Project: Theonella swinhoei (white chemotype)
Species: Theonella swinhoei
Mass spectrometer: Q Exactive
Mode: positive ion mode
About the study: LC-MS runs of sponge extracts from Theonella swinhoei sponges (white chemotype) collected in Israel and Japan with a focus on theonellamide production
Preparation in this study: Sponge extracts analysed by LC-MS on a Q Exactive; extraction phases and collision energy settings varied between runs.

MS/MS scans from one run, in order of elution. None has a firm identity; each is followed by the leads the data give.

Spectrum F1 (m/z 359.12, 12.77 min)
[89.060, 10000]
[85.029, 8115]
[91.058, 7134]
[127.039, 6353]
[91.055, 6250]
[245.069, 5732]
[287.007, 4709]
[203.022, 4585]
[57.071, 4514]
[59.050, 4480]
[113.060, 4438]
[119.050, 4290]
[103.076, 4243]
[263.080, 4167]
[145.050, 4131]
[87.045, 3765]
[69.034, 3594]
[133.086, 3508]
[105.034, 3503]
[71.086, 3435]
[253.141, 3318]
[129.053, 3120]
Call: Low-mass fragments fit 133.086 C6H13O3+, 127.039 C6H7O3+, 113.060 C6H9O2+, 103.076 C5H11O2+, 91.055 C7H7+, 89.060 C4H9O2+, 87.045 C4H7O2+, 85.029 C4H5O2+, 71.086 C5H11+, 69.034 C4H5O+, 59.050 C3H7O+. Possible markers: 133.086 (polyethylene glycol unit), 91.055 (benzyl or tropylium), 89.060 (polyethylene glycol unit). No confident formula. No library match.

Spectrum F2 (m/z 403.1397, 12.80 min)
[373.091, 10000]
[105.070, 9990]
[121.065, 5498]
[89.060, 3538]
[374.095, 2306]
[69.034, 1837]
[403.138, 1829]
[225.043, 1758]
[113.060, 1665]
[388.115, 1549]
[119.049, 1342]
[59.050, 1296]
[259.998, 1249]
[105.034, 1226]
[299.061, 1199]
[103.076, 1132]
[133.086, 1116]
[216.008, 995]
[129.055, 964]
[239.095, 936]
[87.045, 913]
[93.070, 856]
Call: Low-mass fragments fit 129.055 C6H9O3+, 121.065 C8H9O+, 113.060 C6H9O2+, 105.070 C8H9+, 103.076 C5H11O2+, 93.070 C7H9+, 89.060 C4H9O2+, 87.045 C4H7O2+, 69.034 C4H5O+, 59.050 C3H7O+. Possible markers: 89.060 (polyethylene glycol unit). No confident formula. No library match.

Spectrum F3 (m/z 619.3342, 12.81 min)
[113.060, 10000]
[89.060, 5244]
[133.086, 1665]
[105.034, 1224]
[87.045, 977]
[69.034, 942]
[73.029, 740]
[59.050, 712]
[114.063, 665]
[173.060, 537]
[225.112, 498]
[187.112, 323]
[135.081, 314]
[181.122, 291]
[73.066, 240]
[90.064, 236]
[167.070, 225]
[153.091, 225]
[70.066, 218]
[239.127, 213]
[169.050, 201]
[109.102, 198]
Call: Low-mass fragments fit 113.060 C6H9O2+, 89.060 C4H9O2+, 87.045 C4H7O2+, 73.029 C3H5O2+, 69.034 C4H5O+, 59.050 C3H7O+. Possible markers: 89.060 (polyethylene glycol unit). No confident formula. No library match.

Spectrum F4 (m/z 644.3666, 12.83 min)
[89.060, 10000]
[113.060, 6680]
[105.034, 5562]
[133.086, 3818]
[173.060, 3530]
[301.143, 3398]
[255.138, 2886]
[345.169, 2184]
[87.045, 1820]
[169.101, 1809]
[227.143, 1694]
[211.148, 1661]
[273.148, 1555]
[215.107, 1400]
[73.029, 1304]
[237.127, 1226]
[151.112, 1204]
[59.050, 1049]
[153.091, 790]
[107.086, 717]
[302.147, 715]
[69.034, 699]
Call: Low-mass fragments fit 113.060 C6H9O2+, 107.086 C8H11+, 89.060 C4H9O2+, 87.045 C4H7O2+, 73.029 C3H5O2+, 69.034 C4H5O+, 59.050 C3H7O+. Possible markers: 89.060 (polyethylene glycol unit). No confident formula. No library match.

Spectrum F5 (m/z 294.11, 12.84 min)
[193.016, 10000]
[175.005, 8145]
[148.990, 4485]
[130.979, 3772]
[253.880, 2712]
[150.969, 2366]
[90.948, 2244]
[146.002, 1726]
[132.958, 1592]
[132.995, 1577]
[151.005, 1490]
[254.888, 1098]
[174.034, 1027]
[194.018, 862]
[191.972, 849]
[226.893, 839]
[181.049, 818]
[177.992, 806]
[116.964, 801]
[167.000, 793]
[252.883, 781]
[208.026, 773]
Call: Likely iron adduct ion: FeC9H24N3O4+. (p = 0.73)

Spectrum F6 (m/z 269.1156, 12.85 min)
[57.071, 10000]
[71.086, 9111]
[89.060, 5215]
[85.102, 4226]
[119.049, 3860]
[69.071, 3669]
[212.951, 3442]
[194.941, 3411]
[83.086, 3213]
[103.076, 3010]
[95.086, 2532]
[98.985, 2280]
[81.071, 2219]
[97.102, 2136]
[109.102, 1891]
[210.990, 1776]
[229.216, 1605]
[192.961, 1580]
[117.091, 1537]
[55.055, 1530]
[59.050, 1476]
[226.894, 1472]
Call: Low-mass fragments fit 117.091 C6H13O2+, 109.102 C8H13+, 103.076 C5H11O2+, 97.102 C7H13+, 95.086 C7H11+, 89.060 C4H9O2+, 85.102 C6H13+, 83.086 C6H11+, 81.071 C6H9+, 71.086 C5H11+, 69.071 C5H9+, 59.050 C3H7O+. Possible markers: 89.060 (polyethylene glycol unit). No confident formula. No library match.

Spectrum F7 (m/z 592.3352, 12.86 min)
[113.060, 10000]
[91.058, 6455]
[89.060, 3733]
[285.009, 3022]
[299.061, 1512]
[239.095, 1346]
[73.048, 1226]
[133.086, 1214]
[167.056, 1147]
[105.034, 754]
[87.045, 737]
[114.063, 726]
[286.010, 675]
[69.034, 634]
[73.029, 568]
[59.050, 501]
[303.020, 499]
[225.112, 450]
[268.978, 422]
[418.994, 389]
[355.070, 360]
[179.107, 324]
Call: Low-mass fragments fit 113.060 C6H9O2+, 89.060 C4H9O2+, 87.045 C4H7O2+, 73.029 C3H5O2+, 69.034 C4H5O+, 59.050 C3H7O+. Possible markers: 89.060 (polyethylene glycol unit). No confident formula. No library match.

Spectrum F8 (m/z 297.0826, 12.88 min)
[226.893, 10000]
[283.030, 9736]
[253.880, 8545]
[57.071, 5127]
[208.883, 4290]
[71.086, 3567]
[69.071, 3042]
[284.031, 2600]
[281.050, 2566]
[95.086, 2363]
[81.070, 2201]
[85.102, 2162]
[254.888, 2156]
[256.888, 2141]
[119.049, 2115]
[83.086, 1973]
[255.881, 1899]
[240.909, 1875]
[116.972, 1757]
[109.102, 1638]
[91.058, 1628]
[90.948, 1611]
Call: Low-mass fragments fit 95.086 C7H11+, 85.102 C6H13+, 83.086 C6H11+, 81.070 C6H9+, 71.086 C5H11+, 69.071 C5H9+. No confident formula. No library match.

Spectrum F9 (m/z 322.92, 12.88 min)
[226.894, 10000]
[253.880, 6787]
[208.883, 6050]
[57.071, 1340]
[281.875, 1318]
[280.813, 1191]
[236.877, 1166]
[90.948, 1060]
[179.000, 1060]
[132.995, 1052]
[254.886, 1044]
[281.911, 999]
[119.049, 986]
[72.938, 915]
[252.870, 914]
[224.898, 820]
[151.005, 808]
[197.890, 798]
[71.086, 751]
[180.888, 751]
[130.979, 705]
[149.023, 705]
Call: Low-mass fragments fit 71.086 C5H11+, 57.071 C4H9+. No confident formula. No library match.

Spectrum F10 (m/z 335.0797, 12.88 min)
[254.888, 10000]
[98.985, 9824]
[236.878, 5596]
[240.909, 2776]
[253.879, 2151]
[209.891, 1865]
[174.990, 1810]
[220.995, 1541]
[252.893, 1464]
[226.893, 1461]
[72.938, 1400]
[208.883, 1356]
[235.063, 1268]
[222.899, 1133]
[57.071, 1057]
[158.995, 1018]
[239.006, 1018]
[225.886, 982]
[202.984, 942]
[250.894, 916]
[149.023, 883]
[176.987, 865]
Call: Low-mass fragments fit 57.071 C4H9+. No confident formula. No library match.

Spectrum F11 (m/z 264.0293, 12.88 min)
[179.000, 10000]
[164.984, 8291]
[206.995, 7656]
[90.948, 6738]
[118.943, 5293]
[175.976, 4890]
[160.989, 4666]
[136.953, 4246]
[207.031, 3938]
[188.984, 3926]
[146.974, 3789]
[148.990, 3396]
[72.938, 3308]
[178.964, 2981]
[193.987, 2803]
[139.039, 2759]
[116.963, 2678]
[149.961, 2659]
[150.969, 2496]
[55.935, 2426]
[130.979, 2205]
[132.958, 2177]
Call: Likely inorganic or metal-containing ion. (p = 0.80)

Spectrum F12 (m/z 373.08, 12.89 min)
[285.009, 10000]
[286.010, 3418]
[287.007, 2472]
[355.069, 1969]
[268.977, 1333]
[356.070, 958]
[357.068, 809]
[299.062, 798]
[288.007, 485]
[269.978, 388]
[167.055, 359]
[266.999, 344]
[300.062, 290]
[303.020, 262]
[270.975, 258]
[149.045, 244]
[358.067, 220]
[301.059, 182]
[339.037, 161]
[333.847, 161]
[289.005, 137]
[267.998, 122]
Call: Likely siloxane background ion. (p = 0.95)

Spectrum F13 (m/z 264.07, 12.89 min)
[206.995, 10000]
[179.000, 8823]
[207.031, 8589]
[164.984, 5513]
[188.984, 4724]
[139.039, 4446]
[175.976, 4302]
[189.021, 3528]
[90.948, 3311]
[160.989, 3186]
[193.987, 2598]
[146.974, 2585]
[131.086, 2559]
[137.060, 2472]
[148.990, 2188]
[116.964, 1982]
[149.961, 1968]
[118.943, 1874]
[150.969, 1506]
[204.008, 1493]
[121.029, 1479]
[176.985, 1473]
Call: Likely iron adduct ion: FeC7H20N4OS+. (p = 0.81)

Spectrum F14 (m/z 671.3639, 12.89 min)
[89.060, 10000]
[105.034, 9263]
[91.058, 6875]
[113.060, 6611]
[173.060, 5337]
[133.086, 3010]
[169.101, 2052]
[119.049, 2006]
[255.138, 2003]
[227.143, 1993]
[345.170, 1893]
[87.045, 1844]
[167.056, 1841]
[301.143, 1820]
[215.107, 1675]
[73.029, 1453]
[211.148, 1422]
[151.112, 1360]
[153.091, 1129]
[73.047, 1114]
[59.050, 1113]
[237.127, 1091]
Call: Low-mass fragments fit 133.086 C6H13O3+, 113.060 C6H9O2+, 89.060 C4H9O2+, 87.045 C4H7O2+, 73.029 C3H5O2+. Possible markers: 133.086 (polyethylene glycol unit), 89.060 (polyethylene glycol unit). No confident formula. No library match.

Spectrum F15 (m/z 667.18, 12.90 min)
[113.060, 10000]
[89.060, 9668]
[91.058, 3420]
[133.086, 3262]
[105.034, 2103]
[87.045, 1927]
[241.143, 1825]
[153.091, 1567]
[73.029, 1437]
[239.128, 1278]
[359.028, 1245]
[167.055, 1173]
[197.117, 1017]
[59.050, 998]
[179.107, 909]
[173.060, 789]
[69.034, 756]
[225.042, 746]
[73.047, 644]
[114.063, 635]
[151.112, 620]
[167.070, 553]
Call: Low-mass fragments fit 113.060 C6H9O2+, 89.060 C4H9O2+, 87.045 C4H7O2+, 73.029 C3H5O2+, 69.034 C4H5O+, 59.050 C3H7O+. Possible markers: 89.060 (polyethylene glycol unit). No confident formula. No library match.

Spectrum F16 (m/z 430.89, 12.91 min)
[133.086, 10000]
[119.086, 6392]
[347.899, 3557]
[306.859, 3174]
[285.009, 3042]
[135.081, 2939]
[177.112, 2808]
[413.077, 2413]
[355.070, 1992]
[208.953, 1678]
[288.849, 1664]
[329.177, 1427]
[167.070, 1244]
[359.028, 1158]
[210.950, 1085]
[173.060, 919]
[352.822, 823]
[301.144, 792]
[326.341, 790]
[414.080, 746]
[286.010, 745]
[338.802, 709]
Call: Low-mass fragments fit 133.086 C6H13O3+, 119.086 C9H11+. Possible markers: 133.086 (polyethylene glycol unit). No confident formula. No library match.

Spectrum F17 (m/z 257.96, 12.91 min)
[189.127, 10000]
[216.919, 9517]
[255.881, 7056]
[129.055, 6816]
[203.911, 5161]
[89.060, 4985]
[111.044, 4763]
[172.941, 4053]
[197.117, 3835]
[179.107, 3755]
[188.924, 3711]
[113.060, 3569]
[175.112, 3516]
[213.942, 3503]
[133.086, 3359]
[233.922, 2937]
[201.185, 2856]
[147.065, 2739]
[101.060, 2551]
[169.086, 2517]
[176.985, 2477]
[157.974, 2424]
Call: No confident formula. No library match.

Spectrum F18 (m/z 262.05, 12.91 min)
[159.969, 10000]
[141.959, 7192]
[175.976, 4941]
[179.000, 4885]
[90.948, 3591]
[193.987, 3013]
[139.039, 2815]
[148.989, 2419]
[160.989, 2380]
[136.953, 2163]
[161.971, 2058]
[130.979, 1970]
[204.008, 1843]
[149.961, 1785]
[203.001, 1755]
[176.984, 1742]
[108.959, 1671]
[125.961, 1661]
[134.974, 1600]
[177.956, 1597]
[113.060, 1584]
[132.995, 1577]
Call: Likely inorganic or metal-containing ion. (p = 0.80)

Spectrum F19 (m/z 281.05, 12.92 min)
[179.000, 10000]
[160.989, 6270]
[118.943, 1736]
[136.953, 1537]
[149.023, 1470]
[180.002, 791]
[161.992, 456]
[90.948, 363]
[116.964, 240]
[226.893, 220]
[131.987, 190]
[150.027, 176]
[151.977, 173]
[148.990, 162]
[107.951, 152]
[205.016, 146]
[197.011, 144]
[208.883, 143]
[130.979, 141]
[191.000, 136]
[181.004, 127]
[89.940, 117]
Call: Likely iron adduct ion: FeC7H19N3O3S+. (p = 0.79)

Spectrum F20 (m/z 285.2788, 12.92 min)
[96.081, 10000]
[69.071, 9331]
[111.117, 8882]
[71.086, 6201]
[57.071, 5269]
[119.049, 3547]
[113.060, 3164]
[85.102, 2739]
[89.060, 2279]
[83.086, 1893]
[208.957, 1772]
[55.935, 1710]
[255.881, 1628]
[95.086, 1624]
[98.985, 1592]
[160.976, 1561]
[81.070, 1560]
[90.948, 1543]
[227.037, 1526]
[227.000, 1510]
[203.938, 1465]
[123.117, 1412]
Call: Low-mass fragments fit 111.117 C8H15+, 89.060 C4H9O2+, 85.102 C6H13+, 83.086 C6H11+, 81.070 C6H9+, 71.086 C5H11+, 69.071 C5H9+. Possible markers: 89.060 (polyethylene glycol unit). No confident formula. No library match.

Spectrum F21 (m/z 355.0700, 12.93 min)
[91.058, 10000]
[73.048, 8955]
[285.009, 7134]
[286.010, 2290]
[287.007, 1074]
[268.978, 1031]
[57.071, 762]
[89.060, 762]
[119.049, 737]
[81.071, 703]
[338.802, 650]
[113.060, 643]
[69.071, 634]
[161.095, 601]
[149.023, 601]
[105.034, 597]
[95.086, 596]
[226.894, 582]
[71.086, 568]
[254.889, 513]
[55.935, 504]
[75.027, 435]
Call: Likely siloxane background ion. (p = 0.95)

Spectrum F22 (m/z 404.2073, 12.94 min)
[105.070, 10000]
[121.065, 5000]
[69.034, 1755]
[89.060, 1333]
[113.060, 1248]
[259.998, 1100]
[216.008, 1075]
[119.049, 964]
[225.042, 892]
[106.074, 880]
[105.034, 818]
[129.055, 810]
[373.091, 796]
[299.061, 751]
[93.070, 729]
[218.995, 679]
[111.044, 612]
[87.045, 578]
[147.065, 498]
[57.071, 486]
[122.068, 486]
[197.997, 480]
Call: Low-mass fragments fit 121.065 C8H9O+, 113.060 C6H9O2+, 111.044 C6H7O2+, 105.070 C8H9+, 93.070 C7H9+, 89.060 C4H9O2+, 87.045 C4H7O2+, 69.034 C4H5O+. No confident formula. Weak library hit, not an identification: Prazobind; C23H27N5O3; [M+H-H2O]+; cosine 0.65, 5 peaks.
